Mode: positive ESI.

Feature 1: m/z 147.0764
m/z=84.0444, relInt=90, ann=C4H6NO+
m/z=84.0808, relInt=58
m/z=101.0710, relInt=3
m/z=102.0550, relInt=44, ann=C4H8NO2+
m/z=129.0183, relInt=11
m/z=129.1021, relInt=3
m/z=130.0500, relInt=100, ann=C5H8NO3+
m/z=130.0862, relInt=58
m/z=147.0766, relInt=20, ann=precursor
-> [M+H]+ of C5H10N2O3, probably Glutamine, NC(=O)CCC(N)C(=O)O.
Ranked candidates for C5H10N2O3 [M+H]+: Glutamine, NC(=O)CCC(N)C(=O)O 0.88; something else 0.12

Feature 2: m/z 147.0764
m/z=43.0179, relInt=4, ann=C2H3O+
m/z=68.9971, relInt=4
m/z=84.0444, relInt=91, ann=C4H6NO+
m/z=84.0808, relInt=65
m/z=101.0710, relInt=3
m/z=102.0550, relInt=44, ann=C4H8NO2+
m/z=129.0183, relInt=41
m/z=129.1021, relInt=3
m/z=130.0500, relInt=100, ann=C5H8NO3+
m/z=130.0862, relInt=70
m/z=147.0766, relInt=18, ann=precursor
-> [M+H]+ of C5H10N2O3, probably Glutamine, NC(=O)CCC(N)C(=O)O. Likely class: Carboxylic acids and derivatives.
Ranked candidates for C5H10N2O3 [M+H]+: Glutamine, NC(=O)CCC(N)C(=O)O 0.90; something else 0.10

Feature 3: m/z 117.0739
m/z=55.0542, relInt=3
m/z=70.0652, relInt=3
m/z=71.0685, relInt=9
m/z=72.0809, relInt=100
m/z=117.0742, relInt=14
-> C5H10NO2+; most likely C5H9NO2 as [M+H]+. No structure assigned. Likely class: Carboxylic acids and derivatives. The selected precursor is its M+1 isotope peak.

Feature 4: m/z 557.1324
m/z=143.0193, relInt=2
m/z=169.0354, relInt=2
m/z=203.0538, relInt=4
m/z=245.0506, relInt=6, ann=C6H13O10+
m/z=275.0250, relInt=7, ann=C6H11O12+
m/z=335.0450, relInt=3
m/z=365.1053, relInt=100, ann=C12H22NaO11+
m/z=366.1107, relInt=3
m/z=395.0679, relInt=4
m/z=539.1088, relInt=6
-> C18H30NaO18+; most likely C18H30O18 as [M+Na]+. No structure assigned.

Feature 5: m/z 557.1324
m/z=245.0506, relInt=10, ann=C6H13O10+
m/z=275.0251, relInt=14, ann=C6H11O12+
m/z=365.1052, relInt=100, ann=C12H22NaO11+
m/z=395.0662, relInt=6, ann=C10H19O16+
m/z=539.1099, relInt=12
-> C18H30NaO18+; most likely C18H30O18 as [M+Na]+. No structure assigned.

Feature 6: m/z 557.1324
m/z=245.0518, relInt=7
m/z=275.0272, relInt=7
m/z=365.1051, relInt=100, ann=C12H22NaO11+
m/z=539.1047, relInt=7
-> C18H30NaO18+; most likely C18H30O18 as [M+Na]+. No structure assigned.

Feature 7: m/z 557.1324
m/z=245.0511, relInt=8, ann=C6H13O10+
m/z=275.0251, relInt=8, ann=C6H11O12+
m/z=365.1055, relInt=100, ann=C12H22NaO11+
m/z=539.1083, relInt=9
-> C18H30NaO18+; most likely C18H30O18 as [M+Na]+. No structure assigned.

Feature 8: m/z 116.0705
m/z=70.0652, relInt=67, ann=C4H8N+ pyrrolinium (proline/pyrrolidine immonium)
m/z=116.0707, relInt=100, ann=precursor
-> [M+H]+ of C5H9NO2, probably Proline, O=C(O)C1CCCN1. Likely class: Carboxylic acids and derivatives. A better scan would help confirm this.
Ranked candidates for C5H9NO2 [M+H]+: Proline, O=C(O)C1CCCN1 0.86; something else 0.14

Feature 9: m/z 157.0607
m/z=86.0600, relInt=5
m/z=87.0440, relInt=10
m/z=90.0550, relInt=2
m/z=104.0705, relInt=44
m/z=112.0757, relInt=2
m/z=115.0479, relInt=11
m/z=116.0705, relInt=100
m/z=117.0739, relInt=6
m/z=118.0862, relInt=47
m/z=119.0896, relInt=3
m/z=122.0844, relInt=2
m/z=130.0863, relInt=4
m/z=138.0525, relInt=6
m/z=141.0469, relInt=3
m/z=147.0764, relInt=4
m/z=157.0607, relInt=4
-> The ion is C6H9N2O3+. A better scan would help confirm this. Much of the strong signal is not assigned to this ion.

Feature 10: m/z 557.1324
m/z=169.0354, relInt=3
m/z=185.0292, relInt=2
m/z=203.0524, relInt=4
m/z=245.0508, relInt=6, ann=C6H13O10+
m/z=275.0250, relInt=6, ann=C6H11O12+
m/z=365.1054, relInt=100, ann=C12H22NaO11+
m/z=366.1093, relInt=2
m/z=395.0689, relInt=3
m/z=539.1115, relInt=6
-> C18H30NaO18+; most likely C18H30O18 as [M+Na]+. No structure assigned.

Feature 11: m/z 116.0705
m/z=70.0652, relInt=67, ann=C4H8N+
m/z=116.0707, relInt=100, ann=precursor
-> C5H10NO2+; most likely C5H9NO2 as [M+H]+. No structure assigned. Likely class: Carboxylic acids and derivatives. A better scan would help confirm this.
Ranked candidates for C5H9NO2 [M+H]+: Proline, O=C(O)C1CCCN1 0.30; Allylglycine, C=CCC(N)C(=O)O 0.07; something else 0.63

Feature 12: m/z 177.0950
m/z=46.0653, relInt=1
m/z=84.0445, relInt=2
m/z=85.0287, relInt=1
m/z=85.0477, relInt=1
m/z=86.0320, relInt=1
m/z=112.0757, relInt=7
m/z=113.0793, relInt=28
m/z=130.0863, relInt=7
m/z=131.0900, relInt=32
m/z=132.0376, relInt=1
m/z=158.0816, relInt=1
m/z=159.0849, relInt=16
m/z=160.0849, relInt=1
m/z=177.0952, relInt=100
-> The ion is C7H14NO4+. The selected precursor is its M+1 isotope peak.

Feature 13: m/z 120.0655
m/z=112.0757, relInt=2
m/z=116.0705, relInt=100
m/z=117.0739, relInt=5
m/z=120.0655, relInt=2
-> The ion is C4H10NO3+. A better scan would help confirm this. Much of the strong signal is not assigned to this ion.

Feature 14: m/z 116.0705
m/z=70.0652, relInt=65, ann=C4H8N+
m/z=116.0707, relInt=100, ann=precursor
-> C5H10NO2+; most likely C5H9NO2 as [M+H]+. No structure assigned. Likely class: Carboxylic acids and derivatives. A better scan would help confirm this.
Ranked candidates for C5H9NO2 [M+H]+: Proline, O=C(O)C1CCCN1 0.30; Allylglycine, C=CCC(N)C(=O)O 0.07; something else 0.63

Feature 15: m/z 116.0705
m/z=70.0652, relInt=68, ann=C4H8N+
m/z=116.0707, relInt=100, ann=precursor
-> C5H10NO2+; most likely C5H9NO2 as [M+H]+. No structure assigned. A better scan would help confirm this.
Ranked candidates for C5H9NO2 [M+H]+: Proline, O=C(O)C1CCCN1 0.30; Allylglycine, C=CCC(N)C(=O)O 0.07; something else 0.63

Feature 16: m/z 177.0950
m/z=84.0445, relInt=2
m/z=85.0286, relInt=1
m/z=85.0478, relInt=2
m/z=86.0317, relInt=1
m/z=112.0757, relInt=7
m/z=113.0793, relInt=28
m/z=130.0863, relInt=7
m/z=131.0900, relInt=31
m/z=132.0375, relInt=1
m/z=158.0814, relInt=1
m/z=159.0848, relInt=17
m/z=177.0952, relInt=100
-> The ion is C7H14NO4+. The selected precursor is its M+1 isotope peak.

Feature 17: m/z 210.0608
m/z=129.0183, relInt=71, ann=C5H5O4+
m/z=130.0688, relInt=7
m/z=139.0029, relInt=22
m/z=143.0718, relInt=35
m/z=147.0290, relInt=60, ann=C5H7O5+
m/z=150.0860, relInt=9
m/z=157.0132, relInt=35, ann=C6H5O5+
m/z=174.0848, relInt=11
m/z=175.0238, relInt=100, ann=C6H7O6+
m/z=192.0970, relInt=9
m/z=193.0346, relInt=50, ann=C6H9O7+
m/z=210.0610, relInt=23, ann=precursor
-> [M+NH4]+ of C6H8O7, probably Citric acid, O=C(O)CC(O)(CC(=O)O)C(=O)O. Likely class: Carboxylic acids and derivatives.
Ranked candidates for C6H8O7 [M+NH4]+: Citric acid, O=C(O)CC(O)(CC(=O)O)C(=O)O 0.82; Isocitric acid, O=C(O)CC(C(=O)O)C(O)C(=O)O 0.03; something else 0.15

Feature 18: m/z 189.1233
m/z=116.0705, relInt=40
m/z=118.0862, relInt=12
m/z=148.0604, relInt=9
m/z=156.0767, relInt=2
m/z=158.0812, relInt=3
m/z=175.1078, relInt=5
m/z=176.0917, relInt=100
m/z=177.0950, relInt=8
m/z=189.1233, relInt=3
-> Ion formula probably C8H17N2O3+. Much of the strong signal is not assigned to this ion.

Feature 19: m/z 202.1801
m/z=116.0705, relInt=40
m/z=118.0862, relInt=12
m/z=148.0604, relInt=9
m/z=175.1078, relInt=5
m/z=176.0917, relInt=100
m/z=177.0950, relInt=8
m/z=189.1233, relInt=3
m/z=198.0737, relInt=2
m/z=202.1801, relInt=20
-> Ion formula probably C11H24NO2+.

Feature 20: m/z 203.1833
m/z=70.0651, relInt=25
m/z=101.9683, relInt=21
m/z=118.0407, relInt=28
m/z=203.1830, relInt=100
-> The ion is C11H24NO2+. The selected precursor is its M+1 isotope peak.

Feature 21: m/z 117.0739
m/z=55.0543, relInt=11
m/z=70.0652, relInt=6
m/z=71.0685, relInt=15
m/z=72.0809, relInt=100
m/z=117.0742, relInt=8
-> C5H10NO2+; most likely C5H9NO2 as [M+H]+. No structure assigned. Likely class: Carboxylic acids and derivatives. The selected precursor is its M+1 isotope peak.

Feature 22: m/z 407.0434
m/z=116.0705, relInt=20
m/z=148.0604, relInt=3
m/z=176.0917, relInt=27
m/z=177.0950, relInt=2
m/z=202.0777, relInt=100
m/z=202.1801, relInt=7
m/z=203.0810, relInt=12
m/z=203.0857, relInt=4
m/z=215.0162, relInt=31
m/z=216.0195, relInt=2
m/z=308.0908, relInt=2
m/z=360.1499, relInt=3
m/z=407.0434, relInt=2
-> The ion is C12H16NaO14+. This ion alone may not settle the call. Much of the strong signal is not assigned to this ion.
